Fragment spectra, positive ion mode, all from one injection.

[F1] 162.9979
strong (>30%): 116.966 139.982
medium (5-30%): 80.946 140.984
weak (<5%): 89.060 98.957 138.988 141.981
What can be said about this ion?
Reads as inorganic or metal-containing ion. Retention time: 2.5 min.

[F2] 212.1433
strong (>30%): 91.055 [C7H7+] 212.143 [C15H18N+ (precursor)]
medium (5-30%): 88.077 92.058 109.102 [C8H13+] 120.081 [C8H10N+ loss of C7H8] 135.118 181.101 [C14H13+ loss of CH5N]
Which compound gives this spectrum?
[M+H]+ of C15H17N; best candidate, uncertain: dibemethine, CN(Cc1ccccc1)Cc1ccccc1. Likely class: Benzene and substituted derivatives. Retention time: 2.6 min.
Structure candidates for C15H17N [M+H]+, most likely first: dibemethine, CN(Cc1ccccc1)Cc1ccccc1: 0.56 | something else: 0.44

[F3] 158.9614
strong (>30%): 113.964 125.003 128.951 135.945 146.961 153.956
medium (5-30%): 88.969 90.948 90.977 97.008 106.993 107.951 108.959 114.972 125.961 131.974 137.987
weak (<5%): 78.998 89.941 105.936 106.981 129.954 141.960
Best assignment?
Reads as inorganic or metal-containing ion. Retention time: 2.6 min.

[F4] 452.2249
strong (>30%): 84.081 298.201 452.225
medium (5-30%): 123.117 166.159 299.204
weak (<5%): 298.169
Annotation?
Best ion formula, uncertain: C21H35NNaO8+. Retention time: 2.6 min.

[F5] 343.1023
strong (>30%): 181.049 [C9H9O4+]
medium (5-30%): 81.034 [C5H5O+] 81.070 [C6H9+] 123.044 [C7H7O2+] 123.117 [C9H15+] 130.124 140.047 143.096 145.051 155.070 [C8H11O3+] 182.053 190.125 202.107 260.112 325.091
weak (<5%): 84.082 137.060 163.077 166.088 171.067 197.080 [C10H13O4+] 199.063 243.150
Annotation?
C15H19O9+; most likely C15H18O9 as [M+H]+. No structure assigned. Retention time: 2.5 min.

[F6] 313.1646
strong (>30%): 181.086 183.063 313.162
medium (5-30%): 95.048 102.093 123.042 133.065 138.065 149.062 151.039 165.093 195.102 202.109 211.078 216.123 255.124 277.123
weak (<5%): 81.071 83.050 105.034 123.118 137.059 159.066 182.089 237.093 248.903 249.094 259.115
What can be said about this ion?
By mass alone: 159.066 C8H7N4+, 133.065 C9H9O+. No formula scored well. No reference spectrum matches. Retention time: 2.6 min.

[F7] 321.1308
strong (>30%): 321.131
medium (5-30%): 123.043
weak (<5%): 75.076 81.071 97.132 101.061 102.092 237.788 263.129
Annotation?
Best ion formula, uncertain: C15H22NaO6+. This ion alone may not settle the call. Retention time: 2.7 min.

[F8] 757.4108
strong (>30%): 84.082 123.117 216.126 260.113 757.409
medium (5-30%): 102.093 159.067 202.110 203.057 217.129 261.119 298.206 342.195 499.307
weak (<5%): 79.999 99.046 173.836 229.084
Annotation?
By mass alone: 159.067 C8H7N4+, 123.117 C9H15+. No formula scored well. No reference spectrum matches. Retention time: 2.5 min.

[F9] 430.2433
strong (>30%): 216.123 [C10H18NO4+] 430.243 [C21H36NO8+ (precursor)]
medium (5-30%): 81.070 [C6H9+] 84.081 [C5H10N+ tetrahydropyridinium (piperidine type)] 99.044 [C5H7O2+] 102.092 [C5H12NO+] 115.039 [C5H7O3+ (piece *C(=O)CCC(=O)OC)] 123.117 [C9H15+] 159.065 [C7H11O4+ (piece *CCOC(=O)CCC(=O)OC)] 217.126
weak (<5%): 176.092 [C7H14NO4+] 242.139
Which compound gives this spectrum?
[M+H]+ of C21H35NO8, probably COC(=O)CCC(=O)OCCN1C(C)(C)CC(OC(=O)CCC(=O)OC)CC1(C)C. Likely class: Carboxylic acids and derivatives. Retention time: 2.6 min.
Structure candidates for C21H35NO8 [M+H]+, most likely first: COC(=O)CCC(=O)OCCN1C(C)(C)CC(OC(=O)CCC(=O)OC)CC1(C)C: 0.78 | something else: 0.22

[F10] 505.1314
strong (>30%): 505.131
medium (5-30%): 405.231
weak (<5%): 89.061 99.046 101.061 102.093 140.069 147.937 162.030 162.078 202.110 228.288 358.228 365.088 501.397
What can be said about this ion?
The ion is C22H26NaO12+. A better scan would help confirm this. Retention time: 2.5 min.

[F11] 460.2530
strong (>30%): 102.092 [C5H12NO+]
medium (5-30%): 81.071 [C6H9+] 84.081 [C5H10N+] 123.117 [C9H15+] 128.109 140.069
weak (<5%): 103.096 159.067
Identity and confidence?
Best ion formula, uncertain: C22H38NO9+. A better scan would help confirm this. Retention time: 2.6 min.
Structure candidates for C22H37NO9 [M+H]+, most likely first: COC(=O)CCC(=O)OCCOC(=O)CCC(=O)OCCN1C(C)(C)CC(O)CC1(C)C (in silico): 0.11 | something else: 0.89

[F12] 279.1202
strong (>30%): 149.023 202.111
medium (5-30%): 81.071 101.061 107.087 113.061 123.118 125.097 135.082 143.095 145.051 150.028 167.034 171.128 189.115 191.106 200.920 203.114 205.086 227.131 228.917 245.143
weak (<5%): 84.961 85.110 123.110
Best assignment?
By mass alone: 145.051 C7H5N4+, 125.097 C8H13O+. No formula scored well. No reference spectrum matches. Retention time: 2.7 min.

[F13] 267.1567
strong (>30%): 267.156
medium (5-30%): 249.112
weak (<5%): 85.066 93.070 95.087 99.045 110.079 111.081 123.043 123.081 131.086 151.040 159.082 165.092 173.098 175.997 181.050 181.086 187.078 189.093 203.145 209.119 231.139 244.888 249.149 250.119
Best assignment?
The ion is C13H24NaO4+. Retention time: 2.5 min.

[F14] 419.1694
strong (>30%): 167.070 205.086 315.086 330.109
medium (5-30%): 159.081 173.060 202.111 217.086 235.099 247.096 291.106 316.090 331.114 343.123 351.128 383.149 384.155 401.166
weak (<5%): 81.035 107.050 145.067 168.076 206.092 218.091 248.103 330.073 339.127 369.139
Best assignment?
The ion is C22H27O8+. Retention time: 2.7 min.

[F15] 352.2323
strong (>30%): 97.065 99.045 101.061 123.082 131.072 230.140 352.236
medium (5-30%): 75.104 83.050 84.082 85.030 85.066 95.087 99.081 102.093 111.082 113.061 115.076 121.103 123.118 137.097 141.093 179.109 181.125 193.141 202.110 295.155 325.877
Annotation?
The ion is C16H34NO7+. A better scan would help confirm this. Retention time: 2.7 min.

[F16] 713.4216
strong (>30%): 216.123 [C10H18NO4+] 713.421 [C36H61N2O12+ (precursor)]
medium (5-30%): 81.071 84.081 [C5H10N+] 99.046 102.093 115.039 [C5H7O3+] 123.117 [C9H15+] 159.067 [C10H9NO+•] 202.110 217.127 242.142 285.185 [C19H25O2+] 298.201 299.211 499.301
weak (<5%): 166.161
Annotation?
Best ion formula, uncertain: C36H61N2O12+. Retention time: 2.7 min.

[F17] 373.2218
strong (>30%): 109.103 135.117 [C10H15+] 175.148 [C13H19+] 193.159 [C13H21O+] 211.169 [C13H23O2+]
medium (5-30%): 81.071 [C6H9+] 85.029 [C4H5O2+] 95.087 107.087 110.106 119.086 [C9H11+] 121.103 123.081 [C8H11O+] 123.118 133.103 136.122 137.098 151.149 [C11H19+] 176.154 177.094 194.165 212.175
weak (<5%): 90.978 133.094 149.134 193.088 202.109 221.121
Annotation?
C19H33O7+; most likely C19H32O7 as [M+H]+. No structure assigned. A better scan would help confirm this. Retention time: 2.7 min.

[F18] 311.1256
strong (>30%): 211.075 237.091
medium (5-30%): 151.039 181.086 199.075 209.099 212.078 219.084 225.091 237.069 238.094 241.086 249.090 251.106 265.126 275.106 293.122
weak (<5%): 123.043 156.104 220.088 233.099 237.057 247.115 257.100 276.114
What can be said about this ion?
Neutral losses: 2 H2O to 275.106. By mass alone: 151.039 C8H7O3+. No formula scored well. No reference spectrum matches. Retention time: 2.5 min.

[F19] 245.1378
strong (>30%): 124.087 125.096 [C8H13O+] 189.112 [C9H17O4+ loss of C3H4O]
medium (5-30%): 97.102 [C7H13+] 107.087 171.102 [C9H15O3+ loss of C3H6O2] 227.127 [C12H19O4+ loss of H2O]
weak (<5%): 83.087 [C6H11+] 135.082 [C9H11O+] 143.108 148.089
Which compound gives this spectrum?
Best ion formula, uncertain: C12H21O5+. Retention time: 2.7 min.

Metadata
Listed for the study as a whole: Homo sapiens, environmental samples
Instrument: Orbitrap (Q-Exactive)
Preparation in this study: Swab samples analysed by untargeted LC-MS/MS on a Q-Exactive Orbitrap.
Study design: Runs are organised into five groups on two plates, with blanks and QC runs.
Material: swab
